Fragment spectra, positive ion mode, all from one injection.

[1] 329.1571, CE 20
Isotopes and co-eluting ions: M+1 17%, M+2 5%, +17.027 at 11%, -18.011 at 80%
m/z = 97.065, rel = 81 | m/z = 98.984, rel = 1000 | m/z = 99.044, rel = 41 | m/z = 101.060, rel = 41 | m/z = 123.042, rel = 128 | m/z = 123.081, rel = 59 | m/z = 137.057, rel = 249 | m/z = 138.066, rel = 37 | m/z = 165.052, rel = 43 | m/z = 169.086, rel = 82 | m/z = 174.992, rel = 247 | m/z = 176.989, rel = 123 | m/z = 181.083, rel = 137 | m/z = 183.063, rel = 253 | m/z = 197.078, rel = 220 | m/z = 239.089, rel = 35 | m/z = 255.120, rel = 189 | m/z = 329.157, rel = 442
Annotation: Tentative composition C14H26NaO7+. This ion alone may not settle the call. Confidence 0.63. Elutes at 717 s.
Fragment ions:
97.065 = C6H9O+
99.044 = C5H7O2+
101.060 = C5H9O2+
123.042 = C5H8NaO2+
123.081 = C8H11O+
137.057 = C6H10NaO2+
165.052 = C7H10NaO3+
169.086 = C9H13O3+
181.083 = C8H14NaO3+
183.063 = C7H12NaO4+
197.078 = C8H14NaO4+
255.120 = C11H20NaO5+ (C3H6O2 lost)
329.157 = precursor

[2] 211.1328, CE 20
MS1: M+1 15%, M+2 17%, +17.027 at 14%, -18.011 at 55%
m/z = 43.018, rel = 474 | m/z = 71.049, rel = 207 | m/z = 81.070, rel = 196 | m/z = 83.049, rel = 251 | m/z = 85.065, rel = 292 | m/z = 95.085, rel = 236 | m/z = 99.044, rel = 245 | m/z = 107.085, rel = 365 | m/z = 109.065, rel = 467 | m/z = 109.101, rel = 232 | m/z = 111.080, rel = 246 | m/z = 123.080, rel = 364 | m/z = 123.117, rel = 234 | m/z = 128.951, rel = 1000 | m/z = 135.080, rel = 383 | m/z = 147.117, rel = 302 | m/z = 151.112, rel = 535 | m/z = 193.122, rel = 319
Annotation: The ion is C12H19O3+. Confidence 0.99. Elutes at 721 s.
Fragment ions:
43.018 = C2H3O+
71.049 = C4H7O+
81.070 = C6H9+
83.049 = C5H7O+
85.065 = C5H9O+
95.085 = C7H11+
99.044 = C5H7O2+
107.085 = C8H11+
109.065 = C7H9O+
109.101 = C8H13+
111.080 = C7H11O+
123.080 = C8H11O+ (C4H8O2 lost)
123.117 = C9H15+ (C3H4O3 lost)
135.080 = C9H11O+ (C3H8O2 lost)
147.117 = C11H15+ (CH2O2 + H2O lost)
151.112 = C10H15O+ (C2H4O2 lost)
193.122 = C12H17O2+ (H2O lost)

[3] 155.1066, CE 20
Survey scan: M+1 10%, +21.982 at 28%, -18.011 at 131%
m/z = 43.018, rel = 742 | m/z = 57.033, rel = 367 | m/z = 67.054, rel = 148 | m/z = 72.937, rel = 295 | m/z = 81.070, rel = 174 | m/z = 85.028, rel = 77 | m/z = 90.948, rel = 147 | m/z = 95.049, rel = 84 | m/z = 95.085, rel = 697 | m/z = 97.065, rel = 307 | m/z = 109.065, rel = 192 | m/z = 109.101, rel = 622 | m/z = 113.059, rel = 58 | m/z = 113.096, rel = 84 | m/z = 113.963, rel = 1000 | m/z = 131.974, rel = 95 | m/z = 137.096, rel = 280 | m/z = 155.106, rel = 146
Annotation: Ion C9H15O2+, likely [M+H]+ of C9H14O2; structure open. Confidence 0.85. Elutes at 721 s.
Fragment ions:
43.018 = C2H3O+
57.033 = C3H5O+ (C6H10O lost)
67.054 = C5H7+ (C4H8O2 lost)
81.070 = C6H9+ (C3H6O2 lost)
85.028 = C4H5O2+ (C5H10 lost)
95.049 = C6H7O+ (C3H8O lost)
95.085 = C7H11+ (C2H4O2 lost)
97.065 = C6H9O+ (C3H6O lost)
109.065 = C7H9O+ (C2H6O lost)
109.101 = C8H13+ (CH2O2 lost)
113.059 = C6H9O2+ (C3H6 lost)
113.096 = C7H13O+ (C2H2O lost)
137.096 = C9H13O+ (H2O lost)
155.106 = precursor

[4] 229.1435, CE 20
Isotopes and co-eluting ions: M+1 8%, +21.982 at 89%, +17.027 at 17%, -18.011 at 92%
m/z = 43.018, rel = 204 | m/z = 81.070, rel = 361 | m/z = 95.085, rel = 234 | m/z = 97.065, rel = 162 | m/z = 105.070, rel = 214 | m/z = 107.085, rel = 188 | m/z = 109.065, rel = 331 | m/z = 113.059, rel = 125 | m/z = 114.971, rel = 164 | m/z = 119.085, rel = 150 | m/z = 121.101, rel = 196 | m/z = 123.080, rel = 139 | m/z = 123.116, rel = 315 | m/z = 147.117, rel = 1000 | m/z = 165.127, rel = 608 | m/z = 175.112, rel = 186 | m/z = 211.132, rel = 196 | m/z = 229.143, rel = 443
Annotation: Likely the lipid FA 12:2;O2 (C12H20O4, [M+H]+). Confidence 0.72. Elutes at 722 s.
Fragment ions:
43.018 = C2H3O+
81.070 = C6H9+
95.085 = C7H11+
97.065 = C6H9O+
105.070 = C8H9+
107.085 = C8H11+
109.065 = C7H9O+
113.059 = C6H9O2+
119.085 = C9H11+
121.101 = C9H13+
123.080 = C8H11O+
123.116 = C9H15+
147.117 = C11H15+ (CH6O4 lost)
165.127 = C11H17O+ (CH2O2 + H2O lost)
175.112 = C12H15O+ (3 H2O lost)
211.132 = C12H19O3+ (H2O lost)
229.143 = precursor

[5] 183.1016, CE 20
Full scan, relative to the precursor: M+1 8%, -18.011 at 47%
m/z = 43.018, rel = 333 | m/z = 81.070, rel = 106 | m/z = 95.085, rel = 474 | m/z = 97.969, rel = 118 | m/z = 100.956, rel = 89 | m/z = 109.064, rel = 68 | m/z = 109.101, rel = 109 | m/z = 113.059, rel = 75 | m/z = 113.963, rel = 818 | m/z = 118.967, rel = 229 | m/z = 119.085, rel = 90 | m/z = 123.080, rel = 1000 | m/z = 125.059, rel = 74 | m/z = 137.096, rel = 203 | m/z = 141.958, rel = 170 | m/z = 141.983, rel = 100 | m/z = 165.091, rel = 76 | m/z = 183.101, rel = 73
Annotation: Ion C10H15O3+, likely [M+H]+ of C10H14O3; structure open. Confidence 0.82. Elutes at 726 s.
Fragment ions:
43.018 = C2H3O+
81.070 = C6H9+
95.085 = C7H11+ (C3H4O3 lost)
109.064 = C7H9O+ (C3H6O2 lost)
109.101 = C8H13+ (C2H2O3 lost)
113.059 = C6H9O2+ (C4H6O lost)
119.085 = C9H11+ (CH2O2 + H2O lost)
123.080 = C8H11O+ (C2H4O2 lost)
125.059 = C7H9O2+ (C3H6O lost)
137.096 = C9H13O+ (CH2O2 lost)
165.091 = C10H13O2+ (H2O lost)
183.101 = precursor

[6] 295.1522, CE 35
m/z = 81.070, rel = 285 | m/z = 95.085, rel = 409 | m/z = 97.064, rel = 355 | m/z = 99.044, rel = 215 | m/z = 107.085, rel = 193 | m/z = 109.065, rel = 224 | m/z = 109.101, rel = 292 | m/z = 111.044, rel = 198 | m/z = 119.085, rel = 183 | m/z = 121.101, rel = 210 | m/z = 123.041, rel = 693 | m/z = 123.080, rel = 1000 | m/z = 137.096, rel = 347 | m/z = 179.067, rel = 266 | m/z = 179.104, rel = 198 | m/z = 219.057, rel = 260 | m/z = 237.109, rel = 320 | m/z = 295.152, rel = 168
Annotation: Ranked ion formulas (unconfirmed): C14H24NaO5+ (score 0.11, explains 95%). Fragments with one fitting formula: 137.096 C9H13O+, 123.080 C8H11O+, 121.101 C9H13+, 119.085 C9H11+, 111.044 C6H7O2+, 109.101 C8H13+, 109.065 C7H9O+, 107.085 C8H11+, 99.044 C5H7O2+, 97.064 C6H9O+, 95.085 C7H11+, 81.070 C6H9+. The spectrum may be mixed. Elutes at 726 s.

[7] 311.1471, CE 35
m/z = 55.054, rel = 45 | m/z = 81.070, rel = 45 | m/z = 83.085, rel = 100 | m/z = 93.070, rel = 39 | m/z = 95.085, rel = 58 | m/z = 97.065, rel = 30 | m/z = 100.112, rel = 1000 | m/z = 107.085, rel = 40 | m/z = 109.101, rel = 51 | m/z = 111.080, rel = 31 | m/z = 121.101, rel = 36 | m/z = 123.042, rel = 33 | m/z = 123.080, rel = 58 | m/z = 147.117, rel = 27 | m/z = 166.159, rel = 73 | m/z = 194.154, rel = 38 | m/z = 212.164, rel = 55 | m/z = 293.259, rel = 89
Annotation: Tentative composition C14H24NaO6+. A better scan would help confirm this. Much of the strong signal is not assigned to this ion. The spectrum may be mixed. Elutes at 728 s.

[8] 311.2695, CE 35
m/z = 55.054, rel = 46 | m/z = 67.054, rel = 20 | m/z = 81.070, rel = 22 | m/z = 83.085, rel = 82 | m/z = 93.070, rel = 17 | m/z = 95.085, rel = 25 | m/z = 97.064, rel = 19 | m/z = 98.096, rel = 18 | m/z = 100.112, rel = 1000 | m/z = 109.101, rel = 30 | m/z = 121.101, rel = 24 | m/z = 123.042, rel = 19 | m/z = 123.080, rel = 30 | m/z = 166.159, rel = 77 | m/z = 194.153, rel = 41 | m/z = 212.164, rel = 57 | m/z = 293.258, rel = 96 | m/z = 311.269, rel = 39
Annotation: [M+H]+ of C18H34N2O2; best candidate, uncertain: 1,8-diazacycloicosane-9,20-dione, O=C1CCCCCCCCCCC(=O)NCCCCCCN1. Confidence 0.53. The spectrum may be mixed. Elutes at 728 s.
Chance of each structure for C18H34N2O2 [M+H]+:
1,8-diazacycloicosane-9,20-dione, O=C1CCCCCCCCCCC(=O)NCCCCCCN1 (0.53)
none of these (0.47)
Fragment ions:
55.054 = C4H7+
83.085 = C6H11+
100.112 = C6H14N+
166.159 = C11H20N+
194.153 = C12H20NO+
212.164 = C12H22NO2+ (C6H13N lost)
293.258 = C18H33N2O+ (H2O lost)
311.269 = precursor

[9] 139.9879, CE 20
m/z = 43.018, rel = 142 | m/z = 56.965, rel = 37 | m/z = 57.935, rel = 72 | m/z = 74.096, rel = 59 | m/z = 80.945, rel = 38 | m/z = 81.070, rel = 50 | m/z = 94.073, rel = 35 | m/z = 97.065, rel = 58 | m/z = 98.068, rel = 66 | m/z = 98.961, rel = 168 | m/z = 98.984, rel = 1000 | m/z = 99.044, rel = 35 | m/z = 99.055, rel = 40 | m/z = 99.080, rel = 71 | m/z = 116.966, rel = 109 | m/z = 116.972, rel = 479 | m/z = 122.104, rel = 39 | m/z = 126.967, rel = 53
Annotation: Reads as inorganic or metal-containing ion. Confidence 0.80. Elutes at 729 s.

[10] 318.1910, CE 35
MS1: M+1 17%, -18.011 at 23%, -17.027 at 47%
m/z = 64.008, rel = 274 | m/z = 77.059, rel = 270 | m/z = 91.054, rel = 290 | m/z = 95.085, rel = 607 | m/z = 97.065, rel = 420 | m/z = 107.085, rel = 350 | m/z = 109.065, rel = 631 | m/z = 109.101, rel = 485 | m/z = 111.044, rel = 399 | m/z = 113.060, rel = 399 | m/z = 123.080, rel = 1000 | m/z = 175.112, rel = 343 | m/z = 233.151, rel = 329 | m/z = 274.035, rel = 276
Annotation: Tentative composition C15H28NO6+. Confidence 0.54. Elutes at 730 s.
Fragment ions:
91.054 = C7H7+
95.085 = C7H11+
97.065 = C6H9O+
107.085 = C8H11+
109.065 = C7H9O+
109.101 = C8H13+
111.044 = C6H7O2+
113.060 = C6H9O2+
123.080 = C8H11O+
175.112 = C12H15O+

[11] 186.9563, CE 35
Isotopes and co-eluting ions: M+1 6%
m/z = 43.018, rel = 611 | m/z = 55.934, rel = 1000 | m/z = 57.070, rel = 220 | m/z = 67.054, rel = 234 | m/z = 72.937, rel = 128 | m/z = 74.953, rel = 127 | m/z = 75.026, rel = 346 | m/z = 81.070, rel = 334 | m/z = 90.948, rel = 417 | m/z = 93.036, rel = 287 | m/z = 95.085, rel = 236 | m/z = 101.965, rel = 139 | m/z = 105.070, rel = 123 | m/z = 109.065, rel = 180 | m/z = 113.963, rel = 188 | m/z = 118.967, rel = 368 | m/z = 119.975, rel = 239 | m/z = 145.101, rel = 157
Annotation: Likely iron adduct ion: FeC4H5NO4+. Confidence 0.92. Elutes at 731 s.

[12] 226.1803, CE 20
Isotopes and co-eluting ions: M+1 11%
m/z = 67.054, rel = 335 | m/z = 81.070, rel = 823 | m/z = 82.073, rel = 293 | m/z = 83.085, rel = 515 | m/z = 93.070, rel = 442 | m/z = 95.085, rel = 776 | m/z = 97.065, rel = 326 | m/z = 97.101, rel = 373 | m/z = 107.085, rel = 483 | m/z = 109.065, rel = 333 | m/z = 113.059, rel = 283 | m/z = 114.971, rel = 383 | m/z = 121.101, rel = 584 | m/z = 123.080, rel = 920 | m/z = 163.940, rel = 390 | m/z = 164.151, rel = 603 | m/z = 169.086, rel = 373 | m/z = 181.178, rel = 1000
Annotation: Tentative composition C13H24NO2+. A better scan would help confirm this. Confidence 0.71. Elutes at 732 s.
Fragment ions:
67.054 = C5H7+
81.070 = C6H9+
83.085 = C6H11+
93.070 = C7H9+
95.085 = C7H11+
97.065 = C6H9O+
97.101 = C7H13+
107.085 = C8H11+
109.065 = C7H9O+
113.059 = C6H9O2+
121.101 = C9H13+
123.080 = C8H11O+

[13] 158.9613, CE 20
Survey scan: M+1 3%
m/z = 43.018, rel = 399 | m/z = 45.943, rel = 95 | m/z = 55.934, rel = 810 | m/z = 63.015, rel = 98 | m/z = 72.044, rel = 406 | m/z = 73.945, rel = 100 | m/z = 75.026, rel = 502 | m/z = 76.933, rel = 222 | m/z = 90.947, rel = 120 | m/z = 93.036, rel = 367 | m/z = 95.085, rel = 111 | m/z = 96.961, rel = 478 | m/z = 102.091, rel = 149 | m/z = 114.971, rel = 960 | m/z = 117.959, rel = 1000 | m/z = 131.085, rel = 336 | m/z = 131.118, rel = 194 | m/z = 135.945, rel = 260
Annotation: Reads as inorganic or metal-containing ion. Confidence 0.80. Elutes at 733 s.

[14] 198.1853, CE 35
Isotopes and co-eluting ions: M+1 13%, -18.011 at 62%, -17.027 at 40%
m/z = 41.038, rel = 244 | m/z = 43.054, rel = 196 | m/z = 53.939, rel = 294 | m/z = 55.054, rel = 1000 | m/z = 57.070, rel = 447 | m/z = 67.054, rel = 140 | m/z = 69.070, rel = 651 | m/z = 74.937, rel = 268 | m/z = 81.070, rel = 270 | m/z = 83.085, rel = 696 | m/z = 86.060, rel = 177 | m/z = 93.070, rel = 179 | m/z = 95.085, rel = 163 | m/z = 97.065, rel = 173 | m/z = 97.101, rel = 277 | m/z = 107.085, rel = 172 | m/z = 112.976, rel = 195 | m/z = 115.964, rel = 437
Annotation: Likely Azacyclotridecan-2-one, O=C1CCCCCCCCCCCN1 (C12H23NO, [M+H]+). Confidence 0.73. Elutes at 733 s.
Chance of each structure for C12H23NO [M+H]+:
Azacyclotridecan-2-one, O=C1CCCCCCCCCCCN1 (0.73)
none of these (0.27)
Fragment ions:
41.038 = C3H5+
43.054 = C3H7+
55.054 = C4H7+
57.070 = C4H9+
67.054 = C5H7+
69.070 = C5H9+
81.070 = C6H9+
83.085 = C6H11+
86.060 = C4H8NO+
93.070 = C7H9+
95.085 = C7H11+
97.065 = C6H9O+
97.101 = C7H13+
107.085 = C8H11+ (C4H13NO lost)

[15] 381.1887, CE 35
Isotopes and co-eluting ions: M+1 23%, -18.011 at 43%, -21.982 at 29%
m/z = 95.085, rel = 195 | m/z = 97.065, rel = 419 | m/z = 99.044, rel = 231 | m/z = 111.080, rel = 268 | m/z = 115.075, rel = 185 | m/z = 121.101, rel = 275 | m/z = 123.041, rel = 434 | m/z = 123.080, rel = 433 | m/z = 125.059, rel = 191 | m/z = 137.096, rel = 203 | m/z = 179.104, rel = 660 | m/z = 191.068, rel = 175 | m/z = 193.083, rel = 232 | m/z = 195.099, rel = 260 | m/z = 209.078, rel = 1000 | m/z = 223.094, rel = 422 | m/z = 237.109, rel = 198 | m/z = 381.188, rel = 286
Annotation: Tentative composition C18H30NaO7+. The call may need more than this one scan. Confidence 0.62. Elutes at 735 s.
Fragment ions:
95.085 = C7H11+
97.065 = C6H9O+
99.044 = C5H7O2+
111.080 = C7H11O+
115.075 = C6H11O2+
121.101 = C9H13+
123.041 = C5H8NaO2+
123.080 = C8H11O+
125.059 = C7H9O2+
137.096 = C9H13O+
179.104 = C9H16NaO2+
191.068 = C9H12NaO3+
193.083 = C9H14NaO3+
195.099 = C9H16NaO3+
209.078 = C9H14NaO4+
223.094 = C10H16NaO4+
237.109 = C11H18NaO4+
381.188 = precursor

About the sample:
Source: Homo sapiens
Acquired on: Thermo Orbitrap Fusion Lumos Tribrid
Study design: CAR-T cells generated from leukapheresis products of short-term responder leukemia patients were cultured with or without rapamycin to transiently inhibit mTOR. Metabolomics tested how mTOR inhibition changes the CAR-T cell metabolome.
Method: reversed-phase positive mode
Health: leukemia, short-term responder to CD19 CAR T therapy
Treatment: rapamycin (mTOR inhibitor)
Material: CAR-T cells
Data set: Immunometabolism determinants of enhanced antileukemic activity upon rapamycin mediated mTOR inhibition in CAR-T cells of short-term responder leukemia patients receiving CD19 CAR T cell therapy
